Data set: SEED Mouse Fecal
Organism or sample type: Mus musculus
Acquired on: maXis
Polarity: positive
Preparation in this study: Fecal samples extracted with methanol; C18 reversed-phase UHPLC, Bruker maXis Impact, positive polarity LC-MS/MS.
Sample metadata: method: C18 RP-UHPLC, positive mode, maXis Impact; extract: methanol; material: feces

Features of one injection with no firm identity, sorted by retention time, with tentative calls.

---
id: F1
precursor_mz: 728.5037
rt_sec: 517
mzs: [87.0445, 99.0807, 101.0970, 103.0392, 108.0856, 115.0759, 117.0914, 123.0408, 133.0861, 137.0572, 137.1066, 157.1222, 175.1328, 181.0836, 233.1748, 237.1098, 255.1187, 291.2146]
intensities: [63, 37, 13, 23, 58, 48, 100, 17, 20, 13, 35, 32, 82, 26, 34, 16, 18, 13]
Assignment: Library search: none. No confident formula. Low-mass fragments fit 103.0392 C4H7O3+, 87.0445 C4H7O2+.

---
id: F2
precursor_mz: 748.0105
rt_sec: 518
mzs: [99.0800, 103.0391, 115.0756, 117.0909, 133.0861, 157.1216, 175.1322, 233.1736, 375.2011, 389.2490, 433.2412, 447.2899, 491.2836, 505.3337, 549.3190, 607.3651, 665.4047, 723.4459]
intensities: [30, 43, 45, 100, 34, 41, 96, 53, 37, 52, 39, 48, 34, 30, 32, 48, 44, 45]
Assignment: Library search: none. No confident formula. Low-mass fragments fit 103.0391 C4H7O3+.

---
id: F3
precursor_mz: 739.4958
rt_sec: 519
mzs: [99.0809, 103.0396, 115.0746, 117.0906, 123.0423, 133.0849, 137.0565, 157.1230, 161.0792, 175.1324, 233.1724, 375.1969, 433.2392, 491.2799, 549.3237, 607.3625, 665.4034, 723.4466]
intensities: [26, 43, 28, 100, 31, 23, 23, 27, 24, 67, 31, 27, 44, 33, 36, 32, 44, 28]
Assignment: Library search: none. No confident formula. Low-mass fragments fit 103.0396 C4H7O3+.

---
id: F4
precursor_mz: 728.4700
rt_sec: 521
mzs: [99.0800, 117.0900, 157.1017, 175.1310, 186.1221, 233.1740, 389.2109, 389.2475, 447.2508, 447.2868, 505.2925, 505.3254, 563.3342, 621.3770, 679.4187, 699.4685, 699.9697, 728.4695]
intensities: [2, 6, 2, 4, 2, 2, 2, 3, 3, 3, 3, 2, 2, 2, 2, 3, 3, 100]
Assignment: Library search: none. No confident formula. Low-mass fragments fit 157.1017 C12H13+.

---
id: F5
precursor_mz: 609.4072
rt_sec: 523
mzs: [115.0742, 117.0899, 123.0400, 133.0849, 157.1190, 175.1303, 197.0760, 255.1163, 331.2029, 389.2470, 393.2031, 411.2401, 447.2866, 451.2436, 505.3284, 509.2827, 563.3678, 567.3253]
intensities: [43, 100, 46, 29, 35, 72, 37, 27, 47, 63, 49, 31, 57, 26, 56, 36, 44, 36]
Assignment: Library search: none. No confident formula. Losses from the precursor: C2H6O to 563.3678.

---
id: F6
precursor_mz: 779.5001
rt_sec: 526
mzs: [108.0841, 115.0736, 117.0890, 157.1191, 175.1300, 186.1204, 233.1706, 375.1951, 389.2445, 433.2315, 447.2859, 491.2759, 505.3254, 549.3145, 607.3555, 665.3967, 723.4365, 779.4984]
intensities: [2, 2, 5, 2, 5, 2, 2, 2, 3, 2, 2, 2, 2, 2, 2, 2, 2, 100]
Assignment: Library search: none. No confident formula. Losses from the precursor: C4H8 to 723.4365.

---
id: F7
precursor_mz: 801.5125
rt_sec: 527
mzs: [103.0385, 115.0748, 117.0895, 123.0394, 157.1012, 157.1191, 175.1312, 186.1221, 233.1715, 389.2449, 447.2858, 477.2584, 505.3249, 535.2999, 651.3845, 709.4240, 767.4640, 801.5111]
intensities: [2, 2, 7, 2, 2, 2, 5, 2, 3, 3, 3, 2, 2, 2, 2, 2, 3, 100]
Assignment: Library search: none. No confident formula. Low-mass fragments fit 103.0385 C4H7O3+.

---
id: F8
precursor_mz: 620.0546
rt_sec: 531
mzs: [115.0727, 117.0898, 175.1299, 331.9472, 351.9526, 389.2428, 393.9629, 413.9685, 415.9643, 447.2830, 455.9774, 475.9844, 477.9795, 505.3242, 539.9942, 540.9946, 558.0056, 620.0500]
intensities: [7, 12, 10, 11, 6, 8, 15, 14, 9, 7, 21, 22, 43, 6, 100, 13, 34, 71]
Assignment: Reads as inorganic or metal-containing ion. A better scan would help confirm this. (p = 0.52)

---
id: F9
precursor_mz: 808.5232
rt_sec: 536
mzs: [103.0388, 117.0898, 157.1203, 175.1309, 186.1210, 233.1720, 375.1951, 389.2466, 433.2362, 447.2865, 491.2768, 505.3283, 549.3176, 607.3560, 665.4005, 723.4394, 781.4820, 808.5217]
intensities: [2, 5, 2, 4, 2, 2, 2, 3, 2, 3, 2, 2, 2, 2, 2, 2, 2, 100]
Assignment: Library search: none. No confident formula. Low-mass fragments fit 103.0388 C4H7O3+.

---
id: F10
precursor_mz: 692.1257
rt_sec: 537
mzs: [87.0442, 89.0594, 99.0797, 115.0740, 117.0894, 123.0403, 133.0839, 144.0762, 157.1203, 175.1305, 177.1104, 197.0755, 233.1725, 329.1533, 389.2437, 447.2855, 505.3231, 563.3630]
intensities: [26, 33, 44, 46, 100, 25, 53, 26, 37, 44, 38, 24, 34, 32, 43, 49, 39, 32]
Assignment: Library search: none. No confident formula. Low-mass fragments fit 89.0594 C4H9O2+, 87.0442 C4H7O2+.

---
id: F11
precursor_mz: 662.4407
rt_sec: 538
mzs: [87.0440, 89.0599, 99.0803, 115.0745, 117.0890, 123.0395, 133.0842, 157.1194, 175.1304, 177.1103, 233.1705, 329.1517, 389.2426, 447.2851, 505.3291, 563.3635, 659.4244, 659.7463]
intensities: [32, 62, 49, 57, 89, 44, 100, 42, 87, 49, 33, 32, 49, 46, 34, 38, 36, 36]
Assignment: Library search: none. No confident formula. Low-mass fragments fit 89.0599 C4H9O2+, 87.0440 C4H7O2+.

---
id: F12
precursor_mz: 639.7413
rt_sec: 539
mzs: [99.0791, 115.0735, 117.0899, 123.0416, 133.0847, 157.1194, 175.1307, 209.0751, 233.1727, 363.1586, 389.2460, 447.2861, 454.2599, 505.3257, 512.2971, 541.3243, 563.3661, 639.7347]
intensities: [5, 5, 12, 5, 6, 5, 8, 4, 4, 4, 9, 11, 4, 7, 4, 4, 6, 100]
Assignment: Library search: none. No confident formula.

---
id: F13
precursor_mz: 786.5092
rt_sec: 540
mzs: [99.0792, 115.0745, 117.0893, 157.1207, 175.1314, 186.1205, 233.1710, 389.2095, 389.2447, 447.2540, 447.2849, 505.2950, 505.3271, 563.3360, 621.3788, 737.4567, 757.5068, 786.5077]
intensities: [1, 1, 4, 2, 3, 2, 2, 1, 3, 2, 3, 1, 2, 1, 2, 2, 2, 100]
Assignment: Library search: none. No confident formula.

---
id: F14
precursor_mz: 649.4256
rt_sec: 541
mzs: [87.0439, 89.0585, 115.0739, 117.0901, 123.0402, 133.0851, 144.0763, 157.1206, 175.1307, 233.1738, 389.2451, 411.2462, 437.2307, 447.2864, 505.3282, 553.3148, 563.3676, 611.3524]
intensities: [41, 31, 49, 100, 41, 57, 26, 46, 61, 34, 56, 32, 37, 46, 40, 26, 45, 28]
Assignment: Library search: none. No confident formula. Low-mass fragments fit 144.0763 C5H10N3O2+, 87.0439 C4H7O2+.

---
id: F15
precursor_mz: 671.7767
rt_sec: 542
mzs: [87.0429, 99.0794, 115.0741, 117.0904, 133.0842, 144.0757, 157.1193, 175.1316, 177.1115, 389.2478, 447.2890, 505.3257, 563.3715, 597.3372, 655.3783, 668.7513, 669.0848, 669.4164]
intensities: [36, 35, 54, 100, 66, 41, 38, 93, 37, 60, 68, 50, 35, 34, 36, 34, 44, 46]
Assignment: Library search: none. No confident formula.

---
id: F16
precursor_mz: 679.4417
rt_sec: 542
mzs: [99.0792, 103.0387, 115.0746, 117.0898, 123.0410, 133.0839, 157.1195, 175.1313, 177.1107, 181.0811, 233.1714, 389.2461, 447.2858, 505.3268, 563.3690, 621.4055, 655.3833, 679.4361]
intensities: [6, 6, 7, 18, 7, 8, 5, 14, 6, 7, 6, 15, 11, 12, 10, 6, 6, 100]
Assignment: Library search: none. No confident formula. Low-mass fragments fit 103.0387 C4H7O3+.

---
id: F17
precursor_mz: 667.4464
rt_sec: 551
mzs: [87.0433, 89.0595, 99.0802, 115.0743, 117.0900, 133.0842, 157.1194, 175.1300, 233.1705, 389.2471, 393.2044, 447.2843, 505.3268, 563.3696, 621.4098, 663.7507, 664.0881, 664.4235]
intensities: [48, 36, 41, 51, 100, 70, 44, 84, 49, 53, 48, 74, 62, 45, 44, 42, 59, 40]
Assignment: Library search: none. No confident formula. Low-mass fragments fit 89.0595 C4H9O2+, 87.0433 C4H7O2+.

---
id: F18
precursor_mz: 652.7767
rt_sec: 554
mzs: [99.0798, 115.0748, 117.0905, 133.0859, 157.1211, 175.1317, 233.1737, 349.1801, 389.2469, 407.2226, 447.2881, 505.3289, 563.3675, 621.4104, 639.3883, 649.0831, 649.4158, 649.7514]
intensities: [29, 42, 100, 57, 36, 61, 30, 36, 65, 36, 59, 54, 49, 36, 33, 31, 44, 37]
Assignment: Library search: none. No confident formula.

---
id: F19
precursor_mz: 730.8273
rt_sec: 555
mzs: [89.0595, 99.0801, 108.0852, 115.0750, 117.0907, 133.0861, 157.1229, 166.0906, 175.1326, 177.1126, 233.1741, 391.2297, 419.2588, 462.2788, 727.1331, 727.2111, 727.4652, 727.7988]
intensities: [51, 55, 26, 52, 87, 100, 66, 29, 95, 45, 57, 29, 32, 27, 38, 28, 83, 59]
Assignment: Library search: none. No confident formula. Low-mass fragments fit 89.0595 C4H9O2+.

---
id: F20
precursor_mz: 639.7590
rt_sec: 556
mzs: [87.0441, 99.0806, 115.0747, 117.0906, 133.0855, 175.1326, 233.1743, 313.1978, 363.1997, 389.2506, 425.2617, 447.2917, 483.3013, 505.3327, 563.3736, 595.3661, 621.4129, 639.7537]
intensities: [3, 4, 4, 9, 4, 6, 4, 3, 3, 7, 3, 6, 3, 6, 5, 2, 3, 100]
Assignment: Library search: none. No confident formula. Low-mass fragments fit 87.0441 C4H7O2+.

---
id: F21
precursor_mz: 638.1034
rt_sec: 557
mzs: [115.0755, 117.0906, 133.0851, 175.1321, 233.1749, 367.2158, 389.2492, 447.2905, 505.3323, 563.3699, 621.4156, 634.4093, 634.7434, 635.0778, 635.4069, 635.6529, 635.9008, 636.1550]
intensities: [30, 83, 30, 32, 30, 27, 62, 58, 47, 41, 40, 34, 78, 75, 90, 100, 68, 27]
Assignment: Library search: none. No confident formula.

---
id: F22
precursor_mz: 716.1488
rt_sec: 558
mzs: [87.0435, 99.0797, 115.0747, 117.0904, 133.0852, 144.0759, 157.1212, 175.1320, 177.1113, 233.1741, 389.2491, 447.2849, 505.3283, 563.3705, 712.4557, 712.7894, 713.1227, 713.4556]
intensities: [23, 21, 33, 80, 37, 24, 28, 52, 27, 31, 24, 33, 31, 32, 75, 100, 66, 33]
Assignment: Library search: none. No confident formula. Low-mass fragments fit 87.0435 C4H7O2+.

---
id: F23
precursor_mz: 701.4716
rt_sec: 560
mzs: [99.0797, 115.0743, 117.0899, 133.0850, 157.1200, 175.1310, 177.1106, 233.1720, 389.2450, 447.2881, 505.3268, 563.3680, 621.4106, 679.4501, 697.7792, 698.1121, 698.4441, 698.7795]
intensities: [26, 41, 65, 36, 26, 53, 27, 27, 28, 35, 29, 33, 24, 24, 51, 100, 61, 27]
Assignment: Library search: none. No confident formula.

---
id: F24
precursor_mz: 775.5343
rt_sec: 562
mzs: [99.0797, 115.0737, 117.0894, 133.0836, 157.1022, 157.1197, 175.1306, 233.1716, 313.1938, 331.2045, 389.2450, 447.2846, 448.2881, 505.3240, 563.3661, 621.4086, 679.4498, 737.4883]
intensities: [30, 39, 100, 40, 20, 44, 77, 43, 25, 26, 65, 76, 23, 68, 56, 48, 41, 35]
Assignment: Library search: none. No confident formula. Low-mass fragments fit 157.1022 C12H13+.

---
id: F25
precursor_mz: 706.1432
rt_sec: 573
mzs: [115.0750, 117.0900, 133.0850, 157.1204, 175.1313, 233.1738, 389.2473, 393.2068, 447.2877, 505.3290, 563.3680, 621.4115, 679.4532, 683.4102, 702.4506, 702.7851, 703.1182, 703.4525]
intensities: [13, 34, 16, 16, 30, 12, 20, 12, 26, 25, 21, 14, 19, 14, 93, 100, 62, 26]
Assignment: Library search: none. No confident formula.
